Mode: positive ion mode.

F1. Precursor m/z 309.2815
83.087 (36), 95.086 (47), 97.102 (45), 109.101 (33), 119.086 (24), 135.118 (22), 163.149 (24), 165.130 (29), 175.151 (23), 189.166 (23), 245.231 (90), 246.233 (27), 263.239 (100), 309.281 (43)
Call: Neutral losses: C2H6O to 263.239. Low-mass fragments fit 135.118 C10H15+, 109.101 C8H13+, 97.102 C7H13+, 95.086 C7H11+. RT = 8.3 min

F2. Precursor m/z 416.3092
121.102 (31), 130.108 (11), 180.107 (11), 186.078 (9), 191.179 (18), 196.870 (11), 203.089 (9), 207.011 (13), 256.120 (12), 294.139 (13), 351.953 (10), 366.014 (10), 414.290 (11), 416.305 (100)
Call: Low-mass fragments fit 121.102 C9H13+. RT = 3.5 min

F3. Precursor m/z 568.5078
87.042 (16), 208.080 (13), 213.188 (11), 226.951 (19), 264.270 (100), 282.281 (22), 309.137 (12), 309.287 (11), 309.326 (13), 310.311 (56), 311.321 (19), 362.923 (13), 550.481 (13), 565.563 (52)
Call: Not annotated. RT = 9.3 min

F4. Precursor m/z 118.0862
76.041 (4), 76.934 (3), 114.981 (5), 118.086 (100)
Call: Tentative composition C5H12NO2+. RT = 5.6 min

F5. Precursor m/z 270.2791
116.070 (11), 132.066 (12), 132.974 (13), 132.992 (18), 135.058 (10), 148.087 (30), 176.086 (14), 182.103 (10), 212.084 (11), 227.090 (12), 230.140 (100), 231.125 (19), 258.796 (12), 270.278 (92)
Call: No annotation. RT = 10.5 min

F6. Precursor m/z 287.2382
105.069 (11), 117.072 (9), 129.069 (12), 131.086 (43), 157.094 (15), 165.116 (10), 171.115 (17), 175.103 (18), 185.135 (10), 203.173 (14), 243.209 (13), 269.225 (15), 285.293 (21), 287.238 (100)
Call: The ion is C20H31O+. RT = 7.1 min

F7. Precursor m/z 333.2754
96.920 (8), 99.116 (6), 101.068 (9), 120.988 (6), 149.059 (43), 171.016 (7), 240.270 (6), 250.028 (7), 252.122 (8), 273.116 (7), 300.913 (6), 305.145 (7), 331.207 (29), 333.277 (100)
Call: Tentative composition C20H38NaO2+. Another ion of the same compound would help confirm this. RT = 8.7 min

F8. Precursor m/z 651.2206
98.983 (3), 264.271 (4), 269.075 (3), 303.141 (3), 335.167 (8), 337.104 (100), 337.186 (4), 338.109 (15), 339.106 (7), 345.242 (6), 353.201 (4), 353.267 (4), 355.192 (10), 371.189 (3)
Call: Tentative composition C36H36NaO10+. Confidence 0.55. RT = 6.4 min.
Peak formulas, by exact mass: 337.104 C18H18NaO5+; 355.192 C22H27O4+

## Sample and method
Species: Homo sapiens
MS platform: impact
Study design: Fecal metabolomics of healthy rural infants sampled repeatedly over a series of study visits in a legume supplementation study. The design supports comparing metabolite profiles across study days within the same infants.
Sample: time: day 6; method: C18 reverse phase, ESI positive, Maxis Impact HD; extract: ethanol-water (9:1); material: feces; clinical group: healthy
Data set: Malawi Legume Study
Accession: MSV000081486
